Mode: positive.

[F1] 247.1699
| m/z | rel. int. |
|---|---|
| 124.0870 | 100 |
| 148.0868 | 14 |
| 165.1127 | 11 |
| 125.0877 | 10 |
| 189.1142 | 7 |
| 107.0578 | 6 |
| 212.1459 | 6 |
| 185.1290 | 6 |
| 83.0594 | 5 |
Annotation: Assigned ions: 189.1142 C10H13N4+, 165.1127 C8H13N4+, 148.0868 C8H10N3+, 124.0870 C6H10N3+. Ion formula probably C12H19N6+. Confidence 0.74. Retention time: 8.1 min.

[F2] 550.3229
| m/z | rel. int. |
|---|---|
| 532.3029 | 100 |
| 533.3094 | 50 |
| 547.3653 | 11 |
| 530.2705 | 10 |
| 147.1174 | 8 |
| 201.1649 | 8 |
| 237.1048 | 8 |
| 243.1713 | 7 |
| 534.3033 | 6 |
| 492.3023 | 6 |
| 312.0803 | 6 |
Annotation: Ion formula probably C31H45NNaO6+. This scan alone may not settle the call. Confidence 0.69. Retention time: 6.1 min.
Candidates for C31H45NO6 [M+Na]+, with the chance of each: CC(CCC(=O)Nc1ccc(O)c(C(=O)O)c1)C1CCC2C3CCC4CC(O)CCC4(C)C3CC(O)C12C (in silico), p=9%; CC(CCC(=O)Nc1ccc(O)c(C(=O)O)c1)C1CCC2C3C(O)CC4CC(O)CCC4(C)C3CCC12C, p=3%; other, p=88%

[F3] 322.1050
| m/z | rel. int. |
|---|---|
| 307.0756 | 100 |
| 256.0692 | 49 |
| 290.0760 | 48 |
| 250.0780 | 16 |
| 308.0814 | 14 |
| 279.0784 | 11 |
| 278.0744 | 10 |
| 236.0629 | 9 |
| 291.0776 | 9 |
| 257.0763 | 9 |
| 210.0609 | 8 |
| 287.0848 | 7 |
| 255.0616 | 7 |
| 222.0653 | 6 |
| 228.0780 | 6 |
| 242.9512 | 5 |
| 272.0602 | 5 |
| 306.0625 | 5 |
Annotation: C15H14F2N3O3+; most likely C15H13F2N3O3 as [M+H]+. No structure assigned. This scan alone may not settle the call. Confidence 0.84. Retention time: 4.0 min.

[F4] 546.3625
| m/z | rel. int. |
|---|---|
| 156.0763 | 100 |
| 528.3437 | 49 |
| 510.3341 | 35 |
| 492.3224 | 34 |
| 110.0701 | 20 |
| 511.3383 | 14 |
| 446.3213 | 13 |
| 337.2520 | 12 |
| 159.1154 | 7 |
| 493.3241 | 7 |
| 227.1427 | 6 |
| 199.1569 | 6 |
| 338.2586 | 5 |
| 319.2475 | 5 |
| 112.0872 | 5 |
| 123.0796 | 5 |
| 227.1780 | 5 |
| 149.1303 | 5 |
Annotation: Fragment formulas: 528.3437 C30H46N3O5+, 510.3341 C30H44N3O4+, 492.3224 C30H42N3O3+, 156.0763 C6H10N3O2+. Tentatively His-CA, CC(CCC(=O)NC(Cc1cnc[nH]1)C(=O)O)C1CCC2C3C(O)CC4CC(O)CCC4(C)C3CC(O)C12C (C30H47N3O6, [M+H]+). Confidence 0.51. Retention time: 4.3 min.
Candidates for C30H47N3O6 [M+H]+, with the chance of each: His-CA, CC(CCC(=O)NC(Cc1cnc[nH]1)C(=O)O)C1CCC2C3C(O)CC4CC(O)CCC4(C)C3CC(O)C12C, p=51%; other, p=49%

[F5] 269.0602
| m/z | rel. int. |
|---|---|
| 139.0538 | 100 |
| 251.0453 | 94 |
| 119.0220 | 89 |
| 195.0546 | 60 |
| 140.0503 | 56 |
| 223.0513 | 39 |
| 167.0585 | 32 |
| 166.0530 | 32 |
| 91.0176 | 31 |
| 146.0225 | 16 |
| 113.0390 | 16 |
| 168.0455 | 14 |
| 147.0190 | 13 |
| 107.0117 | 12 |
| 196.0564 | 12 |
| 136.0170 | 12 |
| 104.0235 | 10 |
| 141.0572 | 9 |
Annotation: Reads as calcium adduct ion (CaC13H13N2O2+). Confidence 0.59. Retention time: 4.1 min.

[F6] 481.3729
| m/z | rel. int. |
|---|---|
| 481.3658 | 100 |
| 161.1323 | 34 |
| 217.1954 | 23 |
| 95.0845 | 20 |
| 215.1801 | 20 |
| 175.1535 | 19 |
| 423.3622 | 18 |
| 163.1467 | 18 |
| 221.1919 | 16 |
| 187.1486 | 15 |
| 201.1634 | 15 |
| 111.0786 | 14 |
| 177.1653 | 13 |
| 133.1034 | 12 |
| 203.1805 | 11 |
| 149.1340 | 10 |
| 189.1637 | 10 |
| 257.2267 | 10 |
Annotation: Ion formula probably C30H50NaO3+. This scan alone may not settle the call. Confidence 0.76. Retention time: 7.3 min.

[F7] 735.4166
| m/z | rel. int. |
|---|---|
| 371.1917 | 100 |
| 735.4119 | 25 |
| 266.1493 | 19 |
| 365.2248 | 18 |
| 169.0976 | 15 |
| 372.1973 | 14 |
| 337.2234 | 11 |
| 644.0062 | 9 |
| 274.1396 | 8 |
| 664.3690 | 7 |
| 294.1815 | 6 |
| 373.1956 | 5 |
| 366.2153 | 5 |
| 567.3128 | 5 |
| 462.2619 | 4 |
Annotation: Main product ions: 266.1493 C13H20N3O3+, 169.0976 C8H13N2O2+. C34H55N8O10+; most likely C34H54N8O10 as [M+H]+. No structure assigned. Confidence 0.77. Retention time: 2.7 min.
Candidates for C34H54N8O10 [M+H]+, with the chance of each: CC(N)C(=O)N1CCCC1C(=O)N1CCCC1C(=O)NC(C(=O)N1CCCC1C(=O)N1CCCC1C(=O)NC(C)C(=O)NC(CO)C(=O)O)C(C)C (in silico), p=14%; other, p=86%

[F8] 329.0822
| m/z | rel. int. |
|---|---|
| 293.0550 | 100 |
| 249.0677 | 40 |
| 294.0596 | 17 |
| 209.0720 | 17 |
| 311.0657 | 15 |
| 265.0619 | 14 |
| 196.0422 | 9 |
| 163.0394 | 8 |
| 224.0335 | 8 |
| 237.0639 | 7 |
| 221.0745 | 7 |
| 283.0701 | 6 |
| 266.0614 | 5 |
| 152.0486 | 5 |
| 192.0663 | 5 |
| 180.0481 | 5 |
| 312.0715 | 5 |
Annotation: Ion formula probably C16H13N2O6+. This scan alone may not settle the call. Confidence 0.68. Retention time: 1.2 min.

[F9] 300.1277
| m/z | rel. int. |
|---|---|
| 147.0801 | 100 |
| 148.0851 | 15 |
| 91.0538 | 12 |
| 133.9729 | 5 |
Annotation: Ion formula probably C17H18NO4+. This scan alone may not settle the call. Confidence 0.68. Retention time: 5.3 min.

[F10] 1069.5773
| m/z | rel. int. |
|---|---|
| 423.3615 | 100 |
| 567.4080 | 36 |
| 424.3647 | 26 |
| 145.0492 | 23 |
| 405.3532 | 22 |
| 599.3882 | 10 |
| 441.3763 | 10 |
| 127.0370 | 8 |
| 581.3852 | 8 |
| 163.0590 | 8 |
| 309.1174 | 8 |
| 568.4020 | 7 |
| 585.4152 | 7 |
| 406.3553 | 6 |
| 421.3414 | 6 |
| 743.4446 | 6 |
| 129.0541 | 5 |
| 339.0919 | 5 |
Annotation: Fragments: 599.3882 C36H55O7+, 423.3615 C30H47O+, 309.1174 C12H21O9+, 163.0590 C6H11O5+, 145.0492 C6H9O4+, 127.0370 C6H7O3+. Tentatively Soyasaponin bg, CC1=C(O)C(=O)CC(OC2CC(C)(C)CC3C4=CCC5C6(C)CCC(OC7OC(C(=O)O)C(O)C(O)C7OC7OC(CO)C(O)C(O)C7OC7OC(C)C(O)C(O)C7O)C(C)(CO)C6CCC5(C)C4(C)CCC23C)O1 or a related isomer (C54H84O21, [M+H]+). Confidence 0.69. Retention time: 5.6 min.
Candidates for C54H84O21 [M+H]+, with the chance of each: Soyasaponin bg, CC1=C(O)C(=O)CC(OC2CC(C)(C)CC3C4=CCC5C6(C)CCC(OC7OC(C(=O)O)C(O)C(O)C7OC7OC(CO)C(O)C(O)C7OC7OC(C)C(O)C(O)C7O)C(C)(CO)C6CCC5(C)C4(C)CCC23C)O1, p=69%; other, p=31%

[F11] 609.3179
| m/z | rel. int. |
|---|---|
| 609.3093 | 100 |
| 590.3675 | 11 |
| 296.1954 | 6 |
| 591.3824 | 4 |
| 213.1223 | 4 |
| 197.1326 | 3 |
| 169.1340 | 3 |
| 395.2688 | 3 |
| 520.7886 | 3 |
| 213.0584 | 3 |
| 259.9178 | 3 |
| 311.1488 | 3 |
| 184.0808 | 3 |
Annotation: Ion formula probably C26H50NaO14+. This ion alone may not settle the call. Retention time: 3.3 min.

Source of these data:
Organism: Homo sapiens
Mass spectrometer: maXis
Preparation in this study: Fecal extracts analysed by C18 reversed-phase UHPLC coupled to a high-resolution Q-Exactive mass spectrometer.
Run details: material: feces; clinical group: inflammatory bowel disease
Project: IBD Severity Part 2 Human Samples
